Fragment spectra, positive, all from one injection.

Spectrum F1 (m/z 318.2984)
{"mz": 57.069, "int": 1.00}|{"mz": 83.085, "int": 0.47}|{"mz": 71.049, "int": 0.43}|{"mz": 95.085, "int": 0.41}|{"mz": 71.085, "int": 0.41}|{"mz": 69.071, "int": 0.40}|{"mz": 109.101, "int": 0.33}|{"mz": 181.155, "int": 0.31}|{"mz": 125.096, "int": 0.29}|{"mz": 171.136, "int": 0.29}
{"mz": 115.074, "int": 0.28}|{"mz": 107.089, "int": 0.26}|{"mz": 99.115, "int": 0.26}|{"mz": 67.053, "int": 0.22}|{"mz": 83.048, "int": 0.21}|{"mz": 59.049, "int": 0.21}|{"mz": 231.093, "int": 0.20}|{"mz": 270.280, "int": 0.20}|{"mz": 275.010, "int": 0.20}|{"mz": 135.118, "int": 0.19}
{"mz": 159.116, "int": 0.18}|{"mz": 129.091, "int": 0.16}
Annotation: Low-mass fragments fit 83.085 C6H11+, 71.085 C5H11+, 69.071 C5H9+, 59.049 C3H7O+, 57.069 C4H9+. tR 17.2 min.

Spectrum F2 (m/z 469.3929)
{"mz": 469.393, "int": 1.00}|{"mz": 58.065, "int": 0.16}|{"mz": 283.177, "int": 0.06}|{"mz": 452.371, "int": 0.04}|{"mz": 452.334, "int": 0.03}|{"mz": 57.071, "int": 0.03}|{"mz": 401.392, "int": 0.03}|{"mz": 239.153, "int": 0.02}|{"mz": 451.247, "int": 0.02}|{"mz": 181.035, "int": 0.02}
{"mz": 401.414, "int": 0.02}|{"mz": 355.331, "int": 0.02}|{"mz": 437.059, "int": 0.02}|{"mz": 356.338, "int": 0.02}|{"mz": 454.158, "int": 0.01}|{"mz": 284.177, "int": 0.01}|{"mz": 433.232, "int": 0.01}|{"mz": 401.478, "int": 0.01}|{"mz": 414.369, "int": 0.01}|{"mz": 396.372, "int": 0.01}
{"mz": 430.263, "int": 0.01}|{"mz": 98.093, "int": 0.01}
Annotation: Low-mass fragments fit 58.065 C3H8N+, 57.071 C4H9+. tR 17.3 min.

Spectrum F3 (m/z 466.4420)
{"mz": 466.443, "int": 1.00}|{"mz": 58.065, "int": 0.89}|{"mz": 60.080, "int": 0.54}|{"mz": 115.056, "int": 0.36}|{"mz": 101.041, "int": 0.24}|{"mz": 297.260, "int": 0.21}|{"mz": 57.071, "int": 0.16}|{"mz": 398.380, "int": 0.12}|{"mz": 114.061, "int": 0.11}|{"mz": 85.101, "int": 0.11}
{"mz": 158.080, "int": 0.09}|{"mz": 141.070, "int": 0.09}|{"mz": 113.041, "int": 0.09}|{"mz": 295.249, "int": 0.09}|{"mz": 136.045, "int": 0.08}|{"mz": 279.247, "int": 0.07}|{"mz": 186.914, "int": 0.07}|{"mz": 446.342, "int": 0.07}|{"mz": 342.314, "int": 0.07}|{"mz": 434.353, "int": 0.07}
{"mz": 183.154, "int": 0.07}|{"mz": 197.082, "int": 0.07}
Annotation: Mass differences fit C5H8 to 398.380. Low-mass fragments fit 141.070 C11H9+, 85.101 C6H13+, 60.080 C3H10N+, 58.065 C3H8N+, 57.071 C4H9+. tR 17.2 min.

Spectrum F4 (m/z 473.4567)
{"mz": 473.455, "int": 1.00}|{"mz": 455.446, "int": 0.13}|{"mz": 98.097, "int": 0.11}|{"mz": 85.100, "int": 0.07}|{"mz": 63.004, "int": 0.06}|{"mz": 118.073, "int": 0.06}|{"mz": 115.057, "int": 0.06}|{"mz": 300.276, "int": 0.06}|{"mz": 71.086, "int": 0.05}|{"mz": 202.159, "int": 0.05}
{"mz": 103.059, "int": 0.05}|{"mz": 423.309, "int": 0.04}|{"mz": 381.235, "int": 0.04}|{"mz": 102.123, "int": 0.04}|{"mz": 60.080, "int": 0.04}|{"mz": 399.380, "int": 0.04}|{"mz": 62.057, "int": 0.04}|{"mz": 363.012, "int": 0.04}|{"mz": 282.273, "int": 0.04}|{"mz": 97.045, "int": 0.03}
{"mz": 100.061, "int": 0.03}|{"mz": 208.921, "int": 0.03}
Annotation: Mass differences fit H2O to 455.446. Low-mass fragments fit 98.097 C6H12N+, 85.100 C6H13+, 71.086 C5H11+, 60.080 C3H10N+. tR 17.4 min.

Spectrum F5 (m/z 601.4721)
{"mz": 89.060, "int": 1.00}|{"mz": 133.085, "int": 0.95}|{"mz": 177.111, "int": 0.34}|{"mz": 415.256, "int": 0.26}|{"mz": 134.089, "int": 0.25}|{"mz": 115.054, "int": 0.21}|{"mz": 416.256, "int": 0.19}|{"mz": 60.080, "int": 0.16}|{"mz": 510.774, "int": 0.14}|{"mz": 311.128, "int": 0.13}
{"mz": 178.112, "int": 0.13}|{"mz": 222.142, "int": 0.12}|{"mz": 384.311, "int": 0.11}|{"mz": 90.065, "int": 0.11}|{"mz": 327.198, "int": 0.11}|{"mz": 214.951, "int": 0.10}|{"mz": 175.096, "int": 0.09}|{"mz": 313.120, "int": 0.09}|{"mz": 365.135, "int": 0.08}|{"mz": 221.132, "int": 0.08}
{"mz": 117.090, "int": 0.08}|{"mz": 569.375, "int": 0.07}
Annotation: Low-mass fragments fit 89.060 C4H9O2+, 60.080 C3H10N+. tR 17.3 min.

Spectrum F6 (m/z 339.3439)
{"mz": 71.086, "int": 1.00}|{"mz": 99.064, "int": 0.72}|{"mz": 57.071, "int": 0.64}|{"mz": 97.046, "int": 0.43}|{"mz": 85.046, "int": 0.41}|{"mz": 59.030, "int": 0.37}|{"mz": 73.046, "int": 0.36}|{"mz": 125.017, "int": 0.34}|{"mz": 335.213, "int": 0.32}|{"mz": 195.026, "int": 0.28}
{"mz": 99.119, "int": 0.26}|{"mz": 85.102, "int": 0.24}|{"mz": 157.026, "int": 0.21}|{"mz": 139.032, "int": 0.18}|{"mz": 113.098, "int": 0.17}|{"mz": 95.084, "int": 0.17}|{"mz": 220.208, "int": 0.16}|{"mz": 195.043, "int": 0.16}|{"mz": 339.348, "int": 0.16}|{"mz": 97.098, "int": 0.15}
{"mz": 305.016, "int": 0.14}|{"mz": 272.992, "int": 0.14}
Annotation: Low-mass fragments fit 85.102 C6H13+, 71.086 C5H11+, 57.071 C4H9+. tR 17.4 min.

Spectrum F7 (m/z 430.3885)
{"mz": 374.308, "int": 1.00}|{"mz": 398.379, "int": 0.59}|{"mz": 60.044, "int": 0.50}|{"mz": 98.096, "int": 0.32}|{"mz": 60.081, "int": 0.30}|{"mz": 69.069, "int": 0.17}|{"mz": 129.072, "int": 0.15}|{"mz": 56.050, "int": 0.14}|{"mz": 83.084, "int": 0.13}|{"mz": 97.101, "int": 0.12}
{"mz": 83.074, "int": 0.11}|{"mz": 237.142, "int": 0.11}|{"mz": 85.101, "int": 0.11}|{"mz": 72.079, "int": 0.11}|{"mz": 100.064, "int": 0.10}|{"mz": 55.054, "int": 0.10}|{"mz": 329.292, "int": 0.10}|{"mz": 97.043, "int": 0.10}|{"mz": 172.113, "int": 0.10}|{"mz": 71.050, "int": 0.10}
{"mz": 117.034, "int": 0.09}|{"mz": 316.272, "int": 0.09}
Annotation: Low-mass fragments fit 172.113 C12H14N+, 98.096 C6H12N+, 97.101 C7H13+, 85.101 C6H13+, 69.069 C5H9+, 60.081 C3H10N+, 60.044 C2H6NO+, 56.050 C3H6N+, 55.054 C4H7+. tR 17.2 min.

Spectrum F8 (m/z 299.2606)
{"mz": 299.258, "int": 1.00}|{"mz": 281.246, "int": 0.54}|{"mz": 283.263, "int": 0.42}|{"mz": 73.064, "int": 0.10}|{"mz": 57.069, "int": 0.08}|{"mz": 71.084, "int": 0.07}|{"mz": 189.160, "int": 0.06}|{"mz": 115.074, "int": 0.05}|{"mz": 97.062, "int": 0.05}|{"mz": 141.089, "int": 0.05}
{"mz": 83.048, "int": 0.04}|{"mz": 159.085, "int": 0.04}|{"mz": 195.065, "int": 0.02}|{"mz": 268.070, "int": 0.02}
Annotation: Tentative composition C18H35O3+. A better scan would help confirm this. tR 17.2 min.

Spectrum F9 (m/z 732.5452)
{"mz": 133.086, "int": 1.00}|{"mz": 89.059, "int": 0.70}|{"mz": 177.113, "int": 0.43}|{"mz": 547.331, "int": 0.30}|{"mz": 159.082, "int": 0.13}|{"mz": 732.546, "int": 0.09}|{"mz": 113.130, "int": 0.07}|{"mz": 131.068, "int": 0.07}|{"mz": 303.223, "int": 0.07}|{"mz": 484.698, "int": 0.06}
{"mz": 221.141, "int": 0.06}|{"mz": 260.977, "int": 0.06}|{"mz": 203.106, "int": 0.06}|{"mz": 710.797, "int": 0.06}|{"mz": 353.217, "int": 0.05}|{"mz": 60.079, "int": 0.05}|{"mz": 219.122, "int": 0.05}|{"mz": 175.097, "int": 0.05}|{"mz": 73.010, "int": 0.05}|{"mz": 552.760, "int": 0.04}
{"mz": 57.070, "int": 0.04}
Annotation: Likely formula C36H74O13 ([M+NH4]+, ion C36H78NO13+). Class: Organooxygen compounds. tR 17.3 min.
Peak assignments: m/z 57.070 C4H9+; m/z 89.059 C4H9O2+; m/z 133.086 C6H13O3+; m/z 159.082 C11H11O+; m/z 175.097 C8H15O4+; m/z 177.113 C8H17O4+; m/z 203.106 C13H15O2+; m/z 219.122 C10H19O5+; m/z 353.217 C16H33O8+; m/z 547.331 C24H51O13+ (C12H27N lost); m/z 732.546 C36H78NO13+ (precursor)
Structure candidates for C36H74O13 [M+NH4]+, most likely first: CCCCCCCCCCCCOCCOCCOCCOCCOCCOCCOCCOCCOCCOCCOCCOCCO: 0.23; CCCCCCCCCCC(C)OCCOCCOCCOCCOCCOCCOCCOCCOCCOCCOCCOCCO (in silico): 0.04; something else: 0.73

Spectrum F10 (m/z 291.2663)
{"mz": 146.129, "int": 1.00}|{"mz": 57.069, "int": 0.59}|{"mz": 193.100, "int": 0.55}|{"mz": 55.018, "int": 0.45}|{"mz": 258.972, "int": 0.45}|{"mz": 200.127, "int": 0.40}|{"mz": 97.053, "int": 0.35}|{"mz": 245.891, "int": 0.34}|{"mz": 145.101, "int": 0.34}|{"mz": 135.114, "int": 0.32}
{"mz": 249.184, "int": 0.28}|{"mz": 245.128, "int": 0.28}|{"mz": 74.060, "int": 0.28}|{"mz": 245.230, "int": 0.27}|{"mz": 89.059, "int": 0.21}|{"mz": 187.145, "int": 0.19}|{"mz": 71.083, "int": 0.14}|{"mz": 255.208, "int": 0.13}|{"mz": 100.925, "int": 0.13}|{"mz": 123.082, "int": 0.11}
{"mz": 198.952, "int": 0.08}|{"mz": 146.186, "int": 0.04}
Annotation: Tentative composition C18H36NaO+. Another ion of the same compound would help confirm this. Much of the strong signal is not assigned to this ion. tR 17.2 min.

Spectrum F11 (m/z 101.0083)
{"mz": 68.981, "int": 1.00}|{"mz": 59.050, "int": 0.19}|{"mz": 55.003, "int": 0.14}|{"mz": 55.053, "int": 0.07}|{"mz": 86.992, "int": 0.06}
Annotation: Mass differences fit CH4O to 68.981, CH2O2 to 55.003. tR 17.1 min.

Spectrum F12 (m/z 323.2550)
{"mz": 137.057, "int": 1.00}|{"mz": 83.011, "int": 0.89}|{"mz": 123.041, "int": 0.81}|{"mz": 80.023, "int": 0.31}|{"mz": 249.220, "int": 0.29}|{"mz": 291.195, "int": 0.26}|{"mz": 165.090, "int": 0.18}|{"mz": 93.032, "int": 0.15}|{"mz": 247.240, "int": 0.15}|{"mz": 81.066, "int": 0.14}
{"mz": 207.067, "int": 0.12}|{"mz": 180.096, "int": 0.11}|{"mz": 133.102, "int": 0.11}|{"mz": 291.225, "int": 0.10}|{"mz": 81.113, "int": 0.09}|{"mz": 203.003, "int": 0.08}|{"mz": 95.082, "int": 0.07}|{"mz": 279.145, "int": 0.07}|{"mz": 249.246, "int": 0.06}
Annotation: Low-mass fragments fit 80.023 C3H2N3+. tR 17.3 min.

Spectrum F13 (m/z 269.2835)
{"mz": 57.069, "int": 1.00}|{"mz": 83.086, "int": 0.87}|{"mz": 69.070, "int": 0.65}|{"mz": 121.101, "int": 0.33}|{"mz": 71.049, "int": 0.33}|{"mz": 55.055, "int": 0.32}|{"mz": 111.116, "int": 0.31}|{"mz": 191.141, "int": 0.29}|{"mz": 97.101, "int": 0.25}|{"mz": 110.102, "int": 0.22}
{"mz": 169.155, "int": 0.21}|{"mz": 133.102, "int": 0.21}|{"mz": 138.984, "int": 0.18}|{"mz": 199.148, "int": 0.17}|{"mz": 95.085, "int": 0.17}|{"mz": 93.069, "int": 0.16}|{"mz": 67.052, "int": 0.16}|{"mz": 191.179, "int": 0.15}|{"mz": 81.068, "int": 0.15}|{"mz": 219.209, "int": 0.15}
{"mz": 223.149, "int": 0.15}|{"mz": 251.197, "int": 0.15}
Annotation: Tentative composition C18H37O+. tR 17.0 min.

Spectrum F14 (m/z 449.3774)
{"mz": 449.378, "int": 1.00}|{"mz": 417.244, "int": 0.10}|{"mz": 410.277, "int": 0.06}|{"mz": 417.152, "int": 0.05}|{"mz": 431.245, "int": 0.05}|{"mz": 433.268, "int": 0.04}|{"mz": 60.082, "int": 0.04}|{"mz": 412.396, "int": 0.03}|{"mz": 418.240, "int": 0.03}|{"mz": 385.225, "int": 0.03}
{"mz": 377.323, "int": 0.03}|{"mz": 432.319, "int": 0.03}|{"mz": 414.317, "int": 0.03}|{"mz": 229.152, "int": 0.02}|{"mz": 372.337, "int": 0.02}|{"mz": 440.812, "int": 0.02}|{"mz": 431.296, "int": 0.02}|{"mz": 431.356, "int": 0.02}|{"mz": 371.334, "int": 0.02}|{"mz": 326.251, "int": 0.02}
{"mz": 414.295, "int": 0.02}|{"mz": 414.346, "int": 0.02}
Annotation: Low-mass fragments fit 60.082 C3H10N+. tR 17.1 min.

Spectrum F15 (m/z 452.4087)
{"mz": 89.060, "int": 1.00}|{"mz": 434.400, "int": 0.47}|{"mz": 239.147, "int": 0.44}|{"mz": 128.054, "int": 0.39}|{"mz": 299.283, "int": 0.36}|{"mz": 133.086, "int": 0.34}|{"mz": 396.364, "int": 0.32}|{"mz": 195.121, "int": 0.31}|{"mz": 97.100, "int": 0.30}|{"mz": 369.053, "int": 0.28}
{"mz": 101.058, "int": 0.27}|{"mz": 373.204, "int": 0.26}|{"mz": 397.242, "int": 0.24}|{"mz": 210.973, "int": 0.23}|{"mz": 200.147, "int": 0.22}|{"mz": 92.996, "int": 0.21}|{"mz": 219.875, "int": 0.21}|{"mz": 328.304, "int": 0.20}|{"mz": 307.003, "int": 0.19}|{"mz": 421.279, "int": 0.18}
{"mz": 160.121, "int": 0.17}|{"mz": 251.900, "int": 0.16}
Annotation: Mass differences fit H2O to 434.400. Low-mass fragments fit 89.060 C4H9O2+. tR 17.3 min.

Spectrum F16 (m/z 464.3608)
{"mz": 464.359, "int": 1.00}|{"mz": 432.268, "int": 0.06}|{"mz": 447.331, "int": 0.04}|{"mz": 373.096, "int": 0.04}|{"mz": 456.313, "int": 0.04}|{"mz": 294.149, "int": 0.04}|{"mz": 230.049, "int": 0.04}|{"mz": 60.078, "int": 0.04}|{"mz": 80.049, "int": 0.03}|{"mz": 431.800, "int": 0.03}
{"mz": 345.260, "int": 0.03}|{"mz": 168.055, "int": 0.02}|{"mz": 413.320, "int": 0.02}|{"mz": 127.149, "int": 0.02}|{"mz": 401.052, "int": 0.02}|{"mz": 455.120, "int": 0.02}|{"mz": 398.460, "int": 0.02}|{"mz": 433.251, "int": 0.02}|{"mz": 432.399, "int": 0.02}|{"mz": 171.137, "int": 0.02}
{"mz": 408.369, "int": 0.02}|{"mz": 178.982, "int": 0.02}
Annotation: Mass differences fit NH3 to 447.331. Low-mass fragments fit 127.149 C9H19+. tR 17.4 min.

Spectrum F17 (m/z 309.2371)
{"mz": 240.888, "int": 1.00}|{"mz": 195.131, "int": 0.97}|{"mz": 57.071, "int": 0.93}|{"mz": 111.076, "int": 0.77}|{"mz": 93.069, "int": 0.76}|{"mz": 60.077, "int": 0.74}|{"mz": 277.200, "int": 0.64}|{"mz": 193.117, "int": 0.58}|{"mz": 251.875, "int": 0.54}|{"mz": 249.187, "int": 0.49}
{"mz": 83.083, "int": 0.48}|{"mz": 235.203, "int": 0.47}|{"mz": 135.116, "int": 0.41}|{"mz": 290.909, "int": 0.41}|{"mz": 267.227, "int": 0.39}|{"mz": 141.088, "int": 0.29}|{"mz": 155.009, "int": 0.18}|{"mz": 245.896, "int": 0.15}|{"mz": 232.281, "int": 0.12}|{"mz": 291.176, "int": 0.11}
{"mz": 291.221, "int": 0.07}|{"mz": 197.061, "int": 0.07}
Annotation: Mass differences fit C2H2O to 267.227. Low-mass fragments fit 57.071 C4H9+. tR 17.1 min.

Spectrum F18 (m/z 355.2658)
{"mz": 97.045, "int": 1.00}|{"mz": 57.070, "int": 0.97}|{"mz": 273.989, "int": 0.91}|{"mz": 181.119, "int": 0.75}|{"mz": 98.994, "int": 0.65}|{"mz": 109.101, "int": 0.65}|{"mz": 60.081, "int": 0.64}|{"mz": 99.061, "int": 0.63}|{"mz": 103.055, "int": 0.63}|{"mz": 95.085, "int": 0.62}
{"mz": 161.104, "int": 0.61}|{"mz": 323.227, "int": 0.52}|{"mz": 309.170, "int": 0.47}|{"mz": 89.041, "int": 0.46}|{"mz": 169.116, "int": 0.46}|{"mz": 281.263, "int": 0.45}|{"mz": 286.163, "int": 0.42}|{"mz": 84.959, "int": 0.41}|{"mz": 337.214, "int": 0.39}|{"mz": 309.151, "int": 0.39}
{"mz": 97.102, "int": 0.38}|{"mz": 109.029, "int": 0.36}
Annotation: Tentative composition C24H35O2+. This spectrum alone may not be enough to confirm it. Much of the strong signal is not assigned to this ion. tR 17.1 min.

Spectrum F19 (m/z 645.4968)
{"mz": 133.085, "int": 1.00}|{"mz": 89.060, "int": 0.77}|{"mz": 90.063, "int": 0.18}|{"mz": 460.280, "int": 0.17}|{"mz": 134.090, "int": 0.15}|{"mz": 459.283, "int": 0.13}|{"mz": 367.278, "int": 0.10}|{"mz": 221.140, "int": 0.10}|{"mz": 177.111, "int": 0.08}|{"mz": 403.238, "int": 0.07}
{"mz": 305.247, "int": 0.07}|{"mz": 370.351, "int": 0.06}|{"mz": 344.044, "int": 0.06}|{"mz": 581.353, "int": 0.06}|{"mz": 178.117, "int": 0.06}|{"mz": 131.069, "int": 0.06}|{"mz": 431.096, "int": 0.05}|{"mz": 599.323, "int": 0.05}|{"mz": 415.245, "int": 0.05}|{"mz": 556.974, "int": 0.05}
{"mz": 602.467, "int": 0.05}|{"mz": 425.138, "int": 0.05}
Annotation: Tentative composition C32H70NO11+. The selected precursor is its M+1 isotope peak. tR 17.4 min.

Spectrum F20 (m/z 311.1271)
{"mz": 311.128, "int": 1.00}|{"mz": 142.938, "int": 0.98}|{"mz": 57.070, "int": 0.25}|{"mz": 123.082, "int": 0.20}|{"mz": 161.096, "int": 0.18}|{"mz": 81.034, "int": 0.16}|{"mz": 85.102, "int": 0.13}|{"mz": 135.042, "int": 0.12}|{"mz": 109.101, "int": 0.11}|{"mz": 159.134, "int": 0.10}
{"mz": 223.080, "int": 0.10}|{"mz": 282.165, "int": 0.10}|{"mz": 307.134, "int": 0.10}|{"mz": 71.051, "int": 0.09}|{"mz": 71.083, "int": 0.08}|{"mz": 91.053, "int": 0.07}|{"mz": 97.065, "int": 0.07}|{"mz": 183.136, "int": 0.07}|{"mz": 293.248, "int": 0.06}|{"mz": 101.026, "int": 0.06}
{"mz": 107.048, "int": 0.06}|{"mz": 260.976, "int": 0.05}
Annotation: Low-mass fragments fit 123.082 C8H11O+, 109.101 C8H13+, 85.102 C6H13+, 57.070 C4H9+. tR 17.3 min.

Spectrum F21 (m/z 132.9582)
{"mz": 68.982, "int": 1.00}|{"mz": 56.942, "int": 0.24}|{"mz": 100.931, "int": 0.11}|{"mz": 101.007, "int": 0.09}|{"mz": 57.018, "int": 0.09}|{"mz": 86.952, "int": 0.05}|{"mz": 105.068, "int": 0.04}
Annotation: Reads as inorganic or metal-containing ion. tR 17.1 min.

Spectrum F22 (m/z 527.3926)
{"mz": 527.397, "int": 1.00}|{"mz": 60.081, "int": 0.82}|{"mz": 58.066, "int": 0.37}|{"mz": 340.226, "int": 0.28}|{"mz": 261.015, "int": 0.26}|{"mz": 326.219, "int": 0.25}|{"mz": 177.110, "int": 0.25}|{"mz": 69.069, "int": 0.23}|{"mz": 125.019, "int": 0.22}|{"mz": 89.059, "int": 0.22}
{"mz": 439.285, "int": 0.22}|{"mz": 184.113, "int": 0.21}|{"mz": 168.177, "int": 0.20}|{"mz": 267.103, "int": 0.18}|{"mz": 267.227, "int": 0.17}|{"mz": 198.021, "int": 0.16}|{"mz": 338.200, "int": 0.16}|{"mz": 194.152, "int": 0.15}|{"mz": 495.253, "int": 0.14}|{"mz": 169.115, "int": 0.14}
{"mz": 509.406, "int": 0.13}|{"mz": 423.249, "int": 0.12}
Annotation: Low-mass fragments fit 89.059 C4H9O2+, 69.069 C5H9+, 60.081 C3H10N+, 58.066 C3H8N+. tR 17.1 min.

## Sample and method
MS platform: 6545 Q-TOF LC/MS
Run type: blank
Data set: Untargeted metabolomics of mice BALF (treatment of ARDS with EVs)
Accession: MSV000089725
